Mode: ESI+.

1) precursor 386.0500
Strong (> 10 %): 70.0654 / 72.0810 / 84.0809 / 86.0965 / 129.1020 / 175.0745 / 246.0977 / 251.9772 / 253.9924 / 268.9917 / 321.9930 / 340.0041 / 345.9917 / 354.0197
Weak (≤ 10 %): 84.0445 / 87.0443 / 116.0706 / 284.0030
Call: Small ions: 116.0706 C5H10NO2+, 87.0443 C4H7O2+, 86.0965 C5H12N+, 84.0809 C5H10N+, 84.0445 C4H6NO+, 72.0810 C4H10N+, 70.0654 C4H8N+. Often a marker: 86.0965 (leucine or isoleucine immonium), 84.0809 (lysine or pipecolate immonium), 70.0654 (proline immonium); isomers are possible. Elutes at 1.5 min.

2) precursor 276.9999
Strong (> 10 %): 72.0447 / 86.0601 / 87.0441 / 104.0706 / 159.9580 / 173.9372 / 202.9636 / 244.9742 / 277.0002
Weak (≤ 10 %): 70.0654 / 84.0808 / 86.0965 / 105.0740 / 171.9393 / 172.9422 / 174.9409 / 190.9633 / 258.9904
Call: Losses from the precursor: CH4O to 244.9742. Small ions: 87.0441 C4H7O2+, 72.0447 C3H6NO+. Elutes at 1.5 min.

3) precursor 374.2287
Strong (> 10 %): 86.0965 [C5H12N+] / 148.0605 [C5H10NO4+] / 199.1805 [C11H23N2O+] / 227.1755 [C12H23N2O2+] / 261.1442 [C11H21N2O5+]
Weak (≤ 10 %): 86.0350 / 87.0998 / 130.0500 / 200.1838 / 256.9742
Call: Tentatively Ile-Ile-Glu, CCC(C)C(N)C(=O)NC(C(=O)NC(CCC(=O)O)C(=O)O)C(C)CC or a related isomer (C17H31N3O6, [M+H]+). Estimated probability 0.51. Elutes at 1.5 min.
Ranked candidates for C17H31N3O6 [M+H]+: Ile-Ile-Glu, CCC(C)C(N)C(=O)NC(C(=O)NC(CCC(=O)O)C(=O)O)C(C)CC (0.17) | Leu-Leu-Glu, CC(C)CC(N)C(=O)NC(CC(C)C)C(=O)NC(CCC(=O)O)C(=O)O (0.10) | Ile-Leu-Glu, CCC(C)C(N)C(=O)NC(CC(C)C)C(=O)NC(CCC(=O)O)C(=O)O (0.07) | Leu-Ile-Glu, CCC(C)C(NC(=O)C(N)CC(C)C)C(=O)NC(CCC(=O)O)C(=O)O (0.05) | other (0.61)

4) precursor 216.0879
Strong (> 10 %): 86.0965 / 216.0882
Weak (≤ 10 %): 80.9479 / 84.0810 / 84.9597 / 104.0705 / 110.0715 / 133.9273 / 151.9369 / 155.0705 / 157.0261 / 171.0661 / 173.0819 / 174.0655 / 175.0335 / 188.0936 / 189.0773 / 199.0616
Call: Losses from the precursor: NH3 to 199.0616, CO to 188.0936, HNCO to 173.0819, CH3NO to 171.0661. Small ions: 86.0965 C5H12N+. Often a marker: 86.0965 (leucine or isoleucine immonium); isomers are possible. Elutes at 1.2 min.

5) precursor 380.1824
Strong (> 10 %): 70.0656 [C4H8N+] / 72.0811 [C4H10N+] / 86.0966 [C5H12N+] / 120.0808 [C8H10N+] / 219.1499 [C13H19N2O+] / 247.1443 [C14H19N2O2+]
Weak (≤ 10 %): 80.9070 / 129.1020 [C6H13N2O+]
Call: Tentatively Val-Phe-Asp, CC(C)C(N)C(=O)NC(Cc1ccccc1)C(=O)NC(CC(=O)O)C(=O)O or a related isomer (C18H25N3O6, [M+H]+). Class: Polypeptides. Estimated probability 0.63. Elutes at 1.1 min.
Ranked candidates for C18H25N3O6 [M+H]+: Val-Phe-Asp, CC(C)C(N)C(=O)NC(Cc1ccccc1)C(=O)NC(CC(=O)O)C(=O)O (0.63) | other (0.37)

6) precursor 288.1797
Strong (> 10 %): 187.0501 / 192.1383 [C12H18NO+] / 247.0825 / 270.1697 [C14H24NO4+]
Weak (≤ 10 %): 70.0654 / 72.0810 / 86.0965 [C5H12N+] / 129.1022 / 143.1177 / 159.0552 / 161.0711 / 204.0770 / 230.0562 / 248.0864 / 271.1731 / 288.1795 [C14H26NO5+ precursor]
Call: Best ion formula, uncertain: C14H26NO5+. Estimated probability 0.83. Elutes at 1.5 min.

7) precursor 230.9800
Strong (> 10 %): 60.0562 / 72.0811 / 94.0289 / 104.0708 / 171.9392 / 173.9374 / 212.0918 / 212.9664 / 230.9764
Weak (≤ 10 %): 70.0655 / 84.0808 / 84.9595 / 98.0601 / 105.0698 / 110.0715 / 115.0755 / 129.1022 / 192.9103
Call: Small ions: 94.0289 C5H4NO+. Elutes at 1.7 min.

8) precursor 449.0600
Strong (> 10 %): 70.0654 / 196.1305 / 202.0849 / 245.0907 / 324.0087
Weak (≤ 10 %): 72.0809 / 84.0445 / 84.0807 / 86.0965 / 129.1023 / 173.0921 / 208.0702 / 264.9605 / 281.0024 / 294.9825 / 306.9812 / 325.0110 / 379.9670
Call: Small ions: 86.0965 C5H12N+, 70.0654 C4H8N+. Elutes at 1.5 min.

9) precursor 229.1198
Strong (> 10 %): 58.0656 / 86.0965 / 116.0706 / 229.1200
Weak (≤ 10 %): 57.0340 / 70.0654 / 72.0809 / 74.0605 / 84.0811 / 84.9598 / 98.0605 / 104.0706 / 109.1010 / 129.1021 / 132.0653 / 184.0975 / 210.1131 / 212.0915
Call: Small ions: 132.0653 C5H10NO3+, 116.0706 C5H10NO2+, 109.1010 C8H13+, 104.0706 C4H10NO2+, 98.0605 C5H8NO+, 86.0965 C5H12N+, 84.0811 C5H10N+, 74.0605 C3H8NO+, 72.0809 C4H10N+, 70.0654 C4H8N+, 58.0656 C3H8N+, 57.0340 C3H5O+. Often a marker: 86.0965 (leucine or isoleucine immonium), 70.0654 (proline immonium); isomers are possible. Elutes at 1.3 min.

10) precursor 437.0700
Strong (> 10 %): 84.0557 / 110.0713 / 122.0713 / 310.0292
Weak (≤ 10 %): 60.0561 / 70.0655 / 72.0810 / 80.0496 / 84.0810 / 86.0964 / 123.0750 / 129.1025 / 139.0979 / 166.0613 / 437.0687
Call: Formula candidates: C13H18N4O11P+ 0.63. Top candidate: [M+H]+ of C13H17N4O11P. If C13H18N4O11P+: main product ions: 166.0613 C7H8N3O2+, 139.0979 C6H11N4+, 122.0713 C6H8N3+, 110.0713 C5H8N3+, 86.0964 C5H12N+, 84.0557 C3H6N3+, 80.0496 C5H6N+, 70.0655 C4H8N+. Elutes at 1.6 min.

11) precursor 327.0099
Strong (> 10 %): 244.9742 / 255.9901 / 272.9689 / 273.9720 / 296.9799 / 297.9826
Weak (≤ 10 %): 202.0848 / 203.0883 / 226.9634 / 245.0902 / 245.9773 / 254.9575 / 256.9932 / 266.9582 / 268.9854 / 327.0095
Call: Likely inorganic or metal-containing ion. Estimated probability 0.65. Elutes at 1.5 min.

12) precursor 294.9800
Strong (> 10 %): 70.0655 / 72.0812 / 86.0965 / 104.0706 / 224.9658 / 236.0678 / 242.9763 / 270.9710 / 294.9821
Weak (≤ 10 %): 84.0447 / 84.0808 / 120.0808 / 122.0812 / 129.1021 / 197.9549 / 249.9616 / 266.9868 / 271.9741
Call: Likely inorganic or metal-containing ion. Estimated probability 0.80. Elutes at 1.5 min.

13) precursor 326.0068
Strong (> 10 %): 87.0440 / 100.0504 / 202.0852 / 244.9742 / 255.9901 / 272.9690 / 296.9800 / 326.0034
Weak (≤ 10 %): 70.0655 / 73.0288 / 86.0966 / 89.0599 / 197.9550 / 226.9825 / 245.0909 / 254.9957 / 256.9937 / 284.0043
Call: Formula candidates: C11H8N3O7S+ 0.64. Top candidate: [M+H]+ of C11H7N3O7S. If C11H8N3O7S+: assigned ions: 255.9901 C9H6NO6S+, 254.9957 C10H7O6S+, 244.9742 C8H5O7S+. Elutes at 1.2 min.

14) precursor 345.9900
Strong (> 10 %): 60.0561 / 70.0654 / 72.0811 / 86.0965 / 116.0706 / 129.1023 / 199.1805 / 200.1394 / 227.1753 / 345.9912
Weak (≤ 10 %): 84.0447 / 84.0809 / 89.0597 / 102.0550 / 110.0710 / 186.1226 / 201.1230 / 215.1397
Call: Best ion formula, uncertain: C11H10BrN5NaO2+. Another ion of the same compound would help confirm this. Much of the strong signal is not assigned to this ion. Elutes at 1.5 min.

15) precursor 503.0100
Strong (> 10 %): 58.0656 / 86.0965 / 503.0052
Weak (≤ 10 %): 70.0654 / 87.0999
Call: Small ions: 86.0965 C5H12N+, 58.0656 C3H8N+. Often a marker: 86.0965 (leucine or isoleucine immonium); isomers are possible. Elutes at 1.5 min.

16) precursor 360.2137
Strong (> 10 %): 86.0965 [C5H12N+] / 199.1806 [C11H23N2O+] / 227.1755 [C12H23N2O2+]
Weak (≤ 10 %): 70.0654 [C4H8N+] / 72.0811 [C4H10N+] / 84.0445 / 84.0808 / 86.0349 / 87.0997 / 129.1025 [C6H13N2O+] / 169.1085 / 171.0881 / 247.1285 [C10H19N2O5+]
Call: Ion C16H30N3O6+, likely [M+H]+ of C16H29N3O6; structure open. Estimated probability 0.98. Elutes at 1.4 min.
Ranked candidates for C16H29N3O6 [M+H]+: Ile-Ile-Asp, CCC(C)C(N)C(=O)NC(C(=O)NC(CC(=O)O)C(=O)O)C(C)CC (0.11) | Ile-Leu-Asp, CCC(C)C(N)C(=O)NC(CC(C)C)C(=O)NC(CC(=O)O)C(=O)O (0.09) | Leu-Ile-Asp, CCC(C)C(NC(=O)C(N)CC(C)C)C(=O)NC(CC(=O)O)C(=O)O (0.08) | Leu-Leu-Asp, CC(C)CC(N)C(=O)NC(CC(C)C)C(=O)NC(CC(=O)O)C(=O)O (0.06) | other (0.66)

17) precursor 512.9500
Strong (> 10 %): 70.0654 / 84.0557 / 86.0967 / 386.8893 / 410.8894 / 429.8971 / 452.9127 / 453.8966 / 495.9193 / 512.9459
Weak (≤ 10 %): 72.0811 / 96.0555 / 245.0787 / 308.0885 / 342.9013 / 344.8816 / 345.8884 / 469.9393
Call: Small ions: 96.0555 C4H6N3+, 86.0967 C5H12N+, 72.0811 C4H10N+, 70.0654 C4H8N+. Often a marker: 70.0654 (proline immonium); isomers are possible. Elutes at 1.5 min.

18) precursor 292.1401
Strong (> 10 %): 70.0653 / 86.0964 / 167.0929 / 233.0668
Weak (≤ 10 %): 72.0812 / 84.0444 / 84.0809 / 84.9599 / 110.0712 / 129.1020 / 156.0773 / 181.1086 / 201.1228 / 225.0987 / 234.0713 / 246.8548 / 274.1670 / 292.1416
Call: Best ion formula, uncertain: C12H22NO7+. A better scan would help confirm this. Elutes at 1.3 min.

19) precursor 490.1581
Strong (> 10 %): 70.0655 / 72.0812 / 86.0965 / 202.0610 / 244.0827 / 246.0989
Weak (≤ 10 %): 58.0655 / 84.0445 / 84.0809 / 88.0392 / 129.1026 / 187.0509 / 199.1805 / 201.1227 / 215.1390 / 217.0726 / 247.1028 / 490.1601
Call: Formula candidates: C19H29N3O10P+ 0.13. Small ions: 129.1026 C6H13N2O+, 86.0965 C5H12N+, 84.0809 C5H10N+, 84.0445 C4H6NO+, 72.0812 C4H10N+, 70.0655 C4H8N+, 58.0655 C3H8N+. Often a marker: 86.0965 (leucine or isoleucine immonium), 70.0655 (proline immonium); isomers are possible. Elutes at 1.4 min.

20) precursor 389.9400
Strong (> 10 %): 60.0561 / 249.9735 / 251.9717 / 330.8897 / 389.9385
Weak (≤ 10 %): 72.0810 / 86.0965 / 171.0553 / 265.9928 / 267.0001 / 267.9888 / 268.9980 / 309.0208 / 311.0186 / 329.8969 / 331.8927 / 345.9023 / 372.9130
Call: Formula candidates: C13H11BrCl2N3O2+ 0.28. Small ions: 86.0965 C5H12N+, 72.0810 C4H10N+. Elutes at 1.3 min.

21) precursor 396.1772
Strong (> 10 %): 70.0654 [C4H8N+] / 72.0810 [C4H10N+] / 86.0963 [C5H12N+] / 120.0807 [C8H10N+] / 136.0760 [C8H10NO+] / 187.1078 [C8H15N2O3+] / 249.1224 [C13H17N2O3+] / 249.1594 [C14H21N2O2+] / 277.1176 [C14H17N2O4+]
Weak (≤ 10 %): 74.0602 [C3H8NO+] / 84.0445 [C4H6NO+] / 87.0441 [C4H7O2+] / 121.0835 / 182.0807 [C9H12NO3+] / 186.0914 [C12H12NO+] / 215.1023 [C9H15N2O4+] / 231.0957 / 276.0234
Call: Ion C18H26N3O7+, likely [M+H]+ of C18H25N3O7; structure open. A better scan would help confirm this. Estimated probability 0.91. Elutes at 1.2 min.
Ranked candidates for C18H25N3O7 [M+H]+: Val-Asp-Tyr, CC(C)C(N)C(=O)NC(CC(=O)O)C(=O)NC(Cc1ccc(O)cc1)C(=O)O (0.44) | other (0.56)

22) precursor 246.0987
Strong (> 10 %): 74.0603 [C3H8NO+] / 86.0965 / 146.1176 / 159.0551 [C9H7N2O+] / 187.0501 [C10H7N2O2+] / 187.1437 / 193.0607 / 203.0928 [C10H11N4O+] / 217.0721 [C10H9N4O2+] / 229.0722 [C11H9N4O2+] / 246.0986 [C11H12N5O2+ precursor]
Weak (≤ 10 %): 84.0444 [C4H6NO+] / 94.0287 [C5H4NO+] / 132.0656 / 133.0761 [C8H9N2+] / 158.0716 [C9H8N3+] / 161.0709 [C9H9N2O+] / 186.0662 [C10H8N3O+]
Call: Best ion formula, uncertain: C11H12N5O2+. Estimated probability 0.56. Elutes at 1.7 min.
Ranked candidates for C11H11N5O2 [M+H]+: N=C1NC(=O)C(=C2CCNC(=O)c3[nH]ccc32)N1 (0.47) | other (0.53)

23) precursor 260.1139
Strong (> 10 %): 86.0966 / 120.0807 [C8H10N+] / 171.9392 / 201.0655 [C11H9N2O2+] / 217.1084 [C11H13N4O+] / 231.0879 [C11H11N4O2+] / 237.9088 / 242.9763 / 243.0876 [C12H11N4O2+] / 260.1143 [C12H14N5O2+ precursor]
Weak (≤ 10 %): 70.0653 [C4H8N+] / 84.0810 [C5H10N+] / 90.0552 [C3H8NO2+] / 110.0715 [C5H8N3+] / 129.1026 / 159.0917 [C10H11N2+] / 190.0965 [C10H12N3O+] / 207.0774
Call: Best ion formula, uncertain: C12H14N5O2+. Estimated probability 0.57. Elutes at 1.3 min.

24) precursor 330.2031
Strong (> 10 %): 70.0654 [C4H8N+] / 72.0810 [C4H10N+] / 74.0604 [C3H8NO+] / 86.0965 [C5H12N+] / 101.0710 [C4H9N2O+] / 116.0707 [C5H10NO2+] / 129.1023 [C6H13N2O+] / 187.1441 [C9H19N2O2+] / 215.1391 [C10H19N2O3+] / 303.0395
Weak (≤ 10 %): 60.0562 / 84.0445 [C4H6NO+] / 84.0810 [C5H10N+] / 89.0599 [C4H9O2+] / 142.1230 [C8H16NO+] / 143.1181 [C7H15N2O+] / 188.1476 / 321.0506
Call: Ion C15H28N3O5+, likely [M+H]+ of C15H27N3O5; structure open. Class: Carboxylic acids and derivatives. Estimated probability 0.98. Elutes at 1.4 min.
Ranked candidates for C15H27N3O5 [M+H]+: Thr-Ile-Pro, CCC(C)C(NC(=O)C(N)C(C)O)C(=O)N1CCCC1C(=O)O (0.17) | Thr-Leu-Pro, CC(C)CC(NC(=O)C(N)C(C)O)C(=O)N1CCCC1C(=O)O (0.09) | other (0.74)

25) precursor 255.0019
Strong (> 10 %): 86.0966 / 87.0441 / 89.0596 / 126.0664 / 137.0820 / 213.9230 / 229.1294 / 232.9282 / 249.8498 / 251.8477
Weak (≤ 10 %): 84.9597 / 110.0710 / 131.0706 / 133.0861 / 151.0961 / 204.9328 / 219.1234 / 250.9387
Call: Unassigned. Elutes at 1.0 min.

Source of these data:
Source given for the study: environmental samples
Acquired on: Q Exactive
Preparation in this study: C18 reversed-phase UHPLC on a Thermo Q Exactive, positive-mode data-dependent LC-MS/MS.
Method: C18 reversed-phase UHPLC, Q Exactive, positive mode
Dataset: EMP 500 Metabolomics
Repository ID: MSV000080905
